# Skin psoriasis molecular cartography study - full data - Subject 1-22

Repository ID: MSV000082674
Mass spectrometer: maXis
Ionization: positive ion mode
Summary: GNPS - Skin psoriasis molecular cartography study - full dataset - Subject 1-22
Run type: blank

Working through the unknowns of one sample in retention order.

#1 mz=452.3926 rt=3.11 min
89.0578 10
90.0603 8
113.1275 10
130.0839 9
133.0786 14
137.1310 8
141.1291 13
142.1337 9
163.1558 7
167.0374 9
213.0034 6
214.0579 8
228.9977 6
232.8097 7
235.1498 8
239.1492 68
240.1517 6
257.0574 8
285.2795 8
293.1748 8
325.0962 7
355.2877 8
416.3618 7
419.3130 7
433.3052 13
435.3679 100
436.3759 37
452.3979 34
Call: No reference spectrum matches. Formula: undetermined. Mass differences fit NH3 to 435.3679. Low-mass fragments fit 163.1558 C6H19N4O+.

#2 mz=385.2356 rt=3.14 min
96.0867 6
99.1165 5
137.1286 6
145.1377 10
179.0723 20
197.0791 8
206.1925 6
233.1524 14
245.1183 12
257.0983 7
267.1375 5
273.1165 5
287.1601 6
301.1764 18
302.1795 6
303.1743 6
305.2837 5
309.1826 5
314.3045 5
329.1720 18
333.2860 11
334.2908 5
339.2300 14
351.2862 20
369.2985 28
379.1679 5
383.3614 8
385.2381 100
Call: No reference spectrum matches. Formula: undetermined. Mass differences fit CH2O2 to 339.2300, C4H8 to 329.1720. Low-mass fragments fit 99.1165 C7H15+.

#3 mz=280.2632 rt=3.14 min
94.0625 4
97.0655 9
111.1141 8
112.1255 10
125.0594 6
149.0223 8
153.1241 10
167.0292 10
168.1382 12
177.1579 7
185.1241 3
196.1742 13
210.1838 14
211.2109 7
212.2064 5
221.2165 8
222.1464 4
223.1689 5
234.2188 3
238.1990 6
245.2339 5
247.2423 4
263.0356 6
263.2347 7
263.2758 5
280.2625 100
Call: Ion formula probably C18H34NO+.

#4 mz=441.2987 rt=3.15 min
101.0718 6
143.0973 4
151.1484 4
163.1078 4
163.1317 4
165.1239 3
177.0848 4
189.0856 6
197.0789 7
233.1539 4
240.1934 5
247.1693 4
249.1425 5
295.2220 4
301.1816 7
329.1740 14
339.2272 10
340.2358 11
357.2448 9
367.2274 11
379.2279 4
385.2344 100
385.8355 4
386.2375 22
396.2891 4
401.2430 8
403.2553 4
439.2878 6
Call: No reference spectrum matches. Formula: undetermined. Mass differences fit C4H8 to 385.2344. Low-mass fragments fit 101.0718 C4H9N2O+.

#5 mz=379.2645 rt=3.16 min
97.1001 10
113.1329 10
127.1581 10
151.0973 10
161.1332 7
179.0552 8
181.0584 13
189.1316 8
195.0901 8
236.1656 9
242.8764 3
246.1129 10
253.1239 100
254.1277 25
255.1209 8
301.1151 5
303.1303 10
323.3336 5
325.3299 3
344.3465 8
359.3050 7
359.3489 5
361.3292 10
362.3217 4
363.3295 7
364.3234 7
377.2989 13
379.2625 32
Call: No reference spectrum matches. Formula: undetermined. Low-mass fragments fit 161.1332 C12H17+, 113.1329 C8H17+, 97.1001 C7H13+.

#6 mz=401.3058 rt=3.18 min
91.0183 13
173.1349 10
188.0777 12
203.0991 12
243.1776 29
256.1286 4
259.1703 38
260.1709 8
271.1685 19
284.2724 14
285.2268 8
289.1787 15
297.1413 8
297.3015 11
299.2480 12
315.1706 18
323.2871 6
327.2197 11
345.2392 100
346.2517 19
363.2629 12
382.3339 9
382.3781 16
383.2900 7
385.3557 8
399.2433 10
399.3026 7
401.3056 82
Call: Ion formula probably C26H41O3+.

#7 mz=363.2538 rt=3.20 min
89.0602 10
95.0873 7
99.1160 82 C7H15+
111.1160 6 C8H15+
129.0508 7
139.1139 7
149.0232 100 C8H5O3+
150.0265 20
151.0273 8
151.1012 6
165.1082 5
167.0356 31
168.0386 6
195.1319 12
207.2170 8
247.1256 16
248.1423 12 C15H20O3+•
251.0417 7
265.1424 21 C15H21O4+
275.2734 6 C20H35+
307.1456 7
326.2968 7
345.3145 7
346.2988 7
361.2569 7
361.3080 14
361.3677 8
363.2520 19 precursor
Call: Ion formula probably C22H35O4+. A better scan would help confirm this.

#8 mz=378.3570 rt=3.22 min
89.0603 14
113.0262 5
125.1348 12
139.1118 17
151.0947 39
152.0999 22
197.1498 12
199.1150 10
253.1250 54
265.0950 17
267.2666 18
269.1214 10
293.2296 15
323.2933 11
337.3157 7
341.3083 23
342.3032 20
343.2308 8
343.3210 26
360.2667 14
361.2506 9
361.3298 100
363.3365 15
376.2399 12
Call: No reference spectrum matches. Formula: undetermined. Mass differences fit NH3 to 361.3298, H2O + NH3 to 343.3210. Low-mass fragments fit 89.0603 C4H9O2+.

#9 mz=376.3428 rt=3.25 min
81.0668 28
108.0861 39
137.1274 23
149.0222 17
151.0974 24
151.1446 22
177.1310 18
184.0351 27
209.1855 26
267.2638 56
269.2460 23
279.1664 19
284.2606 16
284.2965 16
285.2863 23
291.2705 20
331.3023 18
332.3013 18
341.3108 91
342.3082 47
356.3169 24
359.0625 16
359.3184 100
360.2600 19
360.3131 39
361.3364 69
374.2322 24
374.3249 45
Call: Ion formula probably C21H46NO4+. Much of the strong signal is not assigned to this ion.

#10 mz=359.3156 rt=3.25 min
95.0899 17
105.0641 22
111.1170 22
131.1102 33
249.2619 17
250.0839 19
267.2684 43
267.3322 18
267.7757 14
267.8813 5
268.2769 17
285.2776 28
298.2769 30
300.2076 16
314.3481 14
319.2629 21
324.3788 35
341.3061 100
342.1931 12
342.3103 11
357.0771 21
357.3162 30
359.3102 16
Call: C21H43O4+; most likely C21H42O4 as [M+H]+. No structure assigned.

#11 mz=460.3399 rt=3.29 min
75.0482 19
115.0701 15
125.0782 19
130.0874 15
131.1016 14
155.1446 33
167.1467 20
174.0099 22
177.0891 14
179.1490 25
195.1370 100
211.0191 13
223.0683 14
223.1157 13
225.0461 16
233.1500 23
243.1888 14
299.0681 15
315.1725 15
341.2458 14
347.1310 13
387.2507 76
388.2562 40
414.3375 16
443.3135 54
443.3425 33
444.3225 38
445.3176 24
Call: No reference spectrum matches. Formula: undetermined. Mass differences fit NH3 to 443.3135. Low-mass fragments fit 130.0874 C6H12NO2+.

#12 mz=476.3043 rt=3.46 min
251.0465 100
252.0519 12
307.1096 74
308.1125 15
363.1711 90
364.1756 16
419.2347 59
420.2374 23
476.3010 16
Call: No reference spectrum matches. Ranked ion formulas (unconfirmed): C24H46NO6S+ (72% of fragment height).

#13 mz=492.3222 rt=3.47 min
251.0466 67 C12H12O4P+
252.0519 9
307.1084 44 C16H20O4P+
308.1138 7
363.1714 92 C20H28O4P+
364.1762 15
419.2323 35 C24H36O4P+
420.2396 10 C24H37O4P+•
475.2957 100 C28H44O4P+
475.4026 11
476.2998 28
477.2976 7
Call: Tentatively bis(2,4-ditert-butylphenyl) hydrogen phosphate, CC(C)(C)c1ccc(OP(=O)(O)Oc2ccc(C(C)(C)C)cc2C(C)(C)C)c(C(C)(C)C)c1 or a related isomer (C28H43O4P, [M+NH4]+). Class: Organic phosphoric acids and derivatives.
Candidates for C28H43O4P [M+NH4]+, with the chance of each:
  bis(2,4-ditert-butylphenyl) hydrogen phosphate, CC(C)(C)c1ccc(OP(=O)(O)Oc2ccc(C(C)(C)C)cc2C(C)(C)C)c(C(C)(C)C)c1 36%
  bis(2,6-ditert-butylphenyl) hydrogen phosphate, CC(C)(C)c1cccc(C(C)(C)C)c1OP(=O)(O)Oc1c(C(C)(C)C)cccc1C(C)(C)C 4%
  bis(3,5-ditert-butylphenyl) hydrogen phosphate, CC(C)(C)c1cc(OP(=O)(O)Oc2cc(C(C)(C)C)cc(C(C)(C)C)c2)cc(C(C)(C)C)c1 3%
  none of these 57%

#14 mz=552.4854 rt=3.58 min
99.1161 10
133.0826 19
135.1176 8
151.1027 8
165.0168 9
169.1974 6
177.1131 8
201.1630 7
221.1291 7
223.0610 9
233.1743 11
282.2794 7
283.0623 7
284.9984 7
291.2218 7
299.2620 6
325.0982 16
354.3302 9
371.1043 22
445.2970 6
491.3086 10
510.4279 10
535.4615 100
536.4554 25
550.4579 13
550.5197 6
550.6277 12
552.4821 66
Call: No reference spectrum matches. Formula: undetermined. Mass differences fit NH3 to 535.4615. Low-mass fragments fit 135.1176 C10H15+, 99.1161 C7H15+.

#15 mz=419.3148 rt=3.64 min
85.1018 25 C6H13+
127.1479 77 C9H19+
128.1565 12
149.0229 100 C8H5O3+
151.0957 5 C6H15O4+
167.0348 24 C8H7O4+
171.1380 4 C10H19O2+
175.0915 7
200.1422 3
225.2187 6
243.1696 6
251.0471 4
275.1637 36 C17H23O3+
287.2351 7 C20H31O+
293.1316 5
293.1746 16 C17H25O4+
294.1891 12
331.0757 4
336.8046 14
363.1650 7
383.2507 4
393.3276 5
399.0038 3
403.3781 34
404.3802 11
417.2500 5
417.3209 4
Call: Tentatively Diisononyl phthalate, CC(C)CCCCCCOC(=O)c1ccccc1C(=O)OCCCCCCC(C)C or a related isomer (C26H42O4, [M+H]+). Class: Benzene and substituted derivatives.
Candidates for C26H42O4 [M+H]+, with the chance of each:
  Diisononyl phthalate, CC(C)CCCCCCOC(=O)c1ccccc1C(=O)OCCCCCCC(C)C 41%
  Bis(3,5,5-trimethylhexyl) phthalate, CC(CCOC(=O)c1ccccc1C(=O)OCCC(C)CC(C)(C)C)CC(C)(C)C 6%
  Di(2,6-dimethyl-4-heptyl) phthalate, CC(C)CC(CC(C)C)OC(=O)c1ccccc1C(=O)OC(CC(C)C)CC(C)C 3%
  bis(4,6-dimethylheptyl) benzene-1,2-dicarboxylate, CC(C)CC(C)CCCOC(=O)c1ccccc1C(=O)OCCCC(C)CC(C)C 3%
  none of these 47%

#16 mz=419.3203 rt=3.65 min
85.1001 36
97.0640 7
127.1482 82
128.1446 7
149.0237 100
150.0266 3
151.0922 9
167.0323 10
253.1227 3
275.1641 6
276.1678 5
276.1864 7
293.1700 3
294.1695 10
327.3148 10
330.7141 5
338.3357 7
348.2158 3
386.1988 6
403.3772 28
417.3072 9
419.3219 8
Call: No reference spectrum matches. Ranked ion formulas (unconfirmed): C23H47O4S+ (39% of fragment height). Low-mass fragments fit 127.1482 C9H19+, 85.1001 C6H13+.

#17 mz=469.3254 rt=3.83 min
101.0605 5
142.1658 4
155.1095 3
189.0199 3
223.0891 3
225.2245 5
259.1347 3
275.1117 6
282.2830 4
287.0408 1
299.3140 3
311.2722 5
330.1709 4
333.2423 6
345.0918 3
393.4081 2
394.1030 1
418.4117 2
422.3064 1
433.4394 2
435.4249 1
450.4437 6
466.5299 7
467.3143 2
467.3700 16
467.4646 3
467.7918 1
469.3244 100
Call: Ion formula probably C28H46NaO4+. Another ion of the same compound would help confirm this.

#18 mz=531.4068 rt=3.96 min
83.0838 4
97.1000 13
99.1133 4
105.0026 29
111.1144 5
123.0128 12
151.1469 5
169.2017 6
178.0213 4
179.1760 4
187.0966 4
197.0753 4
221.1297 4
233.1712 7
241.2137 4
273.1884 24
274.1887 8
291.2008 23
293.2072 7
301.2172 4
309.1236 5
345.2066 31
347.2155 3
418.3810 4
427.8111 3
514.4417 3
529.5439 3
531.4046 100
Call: Likely CCCCCCCCCCCCOC(=O)CCSCCC(=O)OCCCCCCC(O)CCCCC or a close isomer (C30H58O5S, [M+H]+).

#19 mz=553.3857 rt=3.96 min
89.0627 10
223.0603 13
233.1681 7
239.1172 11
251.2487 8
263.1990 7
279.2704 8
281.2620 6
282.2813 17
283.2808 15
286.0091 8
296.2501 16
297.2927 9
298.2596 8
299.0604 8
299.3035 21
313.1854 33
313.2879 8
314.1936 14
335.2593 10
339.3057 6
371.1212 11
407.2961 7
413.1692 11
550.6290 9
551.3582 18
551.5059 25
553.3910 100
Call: Ion formula probably C30H58NaO5S+. Another ion of the same compound would help confirm this.
